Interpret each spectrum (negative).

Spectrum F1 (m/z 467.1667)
STRONG, over 20% | 57.0345 [C3H5O-], 59.0138 [C2H3O2-], 161.0719 [C9H9N2O-], 175.0875 [C10H11N2O-], 189.0668 [C10H9N2O2-], 203.0825 [C11H11N2O2-], 305.1141 [C15H17N2O5-], 323.1245 [C15H19N2O6-]
MEDIUM, 5 to 20% | 71.0138 [C3H3O2-], 99.0452 [C5H7O2-], 101.0244 [C4H5O3-], 125.0244 [C6H5O3-], 160.0641 [C9H8N2O-•], 161.0455 [C6H9O5-], 201.1030 [C12H13N2O-], 203.1189 [C12H15N2O-], 229.0981 [C13H13N2O2-], 365.1350 [C17H21N2O7-]
Tentative composition C21H27N2O10-. Estimated probability 0.63. Collision energy 27.5.

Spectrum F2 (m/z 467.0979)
STRONG, over 20% | 108.0217 [C6H4O2-•], 123.0452 [C7H7O2-], 167.0348 [C8H7O4-], 317.0662 [C16H13O7-]
MEDIUM, 5 to 20% | 59.0138 [C2H3O2-], 174.0169 [C6H6O6-•]
WEAK, up to 5% | 72.9931, 152.0115, 168.0378, 226.0271, 241.0508, 318.0695, 467.0970 [precursor]
Likely Gyrophoric acid, Cc1cc(OC(=O)c2c(C)cc(OC(=O)c3c(C)cc(O)cc3O)cc2O)cc(O)c1C(=O)O (C24H20O10, [M-H]-). Class: Depsides and depsidones. Estimated probability 0.87. Collision energy 27.5.
Possible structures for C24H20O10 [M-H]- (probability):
- 0.87 Gyrophoric acid, Cc1cc(OC(=O)c2c(C)cc(OC(=O)c3c(C)cc(O)cc3O)cc2O)cc(O)c1C(=O)O
- 0.13 other

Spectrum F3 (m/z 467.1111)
STRONG, over 20% | 174.0168 [C6H6O6-•], 269.0818 [C16H13O4-]
MEDIUM, 5 to 20% | 59.0138 [C2H3O2-], 61.9882, 113.9960, 239.0348, 254.0585 [C15H10O4-•]
WEAK, up to 5% | 52.0480, 70.9605, 71.0138 [C3H3O2-], 72.9932 [C2HO3-], 96.9600, 113.0248, 137.0231, 156.0059, 211.0402, 270.0844, 349.2024
Tentative composition C22H24ClO9-. Estimated probability 0.76. Collision energy 27.5.

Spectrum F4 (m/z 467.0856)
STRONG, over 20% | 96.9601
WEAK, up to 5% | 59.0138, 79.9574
Reads as inorganic or metal-containing ion. Estimated probability 0.80. Collision energy 27.5.

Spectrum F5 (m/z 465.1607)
STRONG, over 20% | 89.0244 [C3H5O3-], 149.0454 [C5H9O5-]
MEDIUM, 5 to 20% | 71.0137 [C3H3O2-], 131.0349 [C5H7O4-]
WEAK, up to 5% | 59.0138, 73.0293 [C3H5O2-], 87.0086, 103.0403, 150.0486, 285.0639
Ion C19H29O13-, likely [M-H]- of C19H30O13; structure open. Estimated probability 0.73. Collision energy 27.5.

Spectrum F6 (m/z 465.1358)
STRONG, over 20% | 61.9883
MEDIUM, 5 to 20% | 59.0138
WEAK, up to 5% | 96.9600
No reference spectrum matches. Candidate ion formulas, none certain: C17H25N2O13-, score 0.82. Fragments with one fitting formula: 59.0138 C2H3O2-. Collision energy 27.5.

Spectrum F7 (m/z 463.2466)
STRONG, over 20% | 295.2275 [C18H31O3-], 463.2460 [precursor]
MEDIUM, 5 to 20% | 78.9590 [O3P-], 110.9853 [CH4O4P-], 195.1390 [C12H19O2-], 277.2167 [C18H29O2-], 296.2314
WEAK, up to 5% | 59.0137, 113.0972, 167.0110, 171.1026, 185.0213 [C4H10O6P-]
Ion C22H40O8P-, likely [M-H]- of C22H41O8P; structure open. Estimated probability 0.84. Collision energy 27.5.
Possible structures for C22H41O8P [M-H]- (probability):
- 0.17 CCCCCC1OC1CC=CCCCCCCCC(=O)OCC(O)COP(=O)(O)OC (in silico)
- 0.03 CCCCCC(O)C=CC=CCCCCCCCC(=O)OC(CO)COP(=O)(O)OC (in silico)
- 0.80 other

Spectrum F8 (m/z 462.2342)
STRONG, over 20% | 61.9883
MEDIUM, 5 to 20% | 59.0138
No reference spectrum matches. Candidate ion formulas, none certain: C21H36NO10-, score 0.89. Fragments with one fitting formula: 59.0138 C2H3O2-. Collision energy 27.5.

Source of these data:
Species named by the depositors: Erythrina variegata
Acquired on: Q Exactive
Data set: Reference metabolome of Erythrina variegata, several tissues, redundant spectra removed
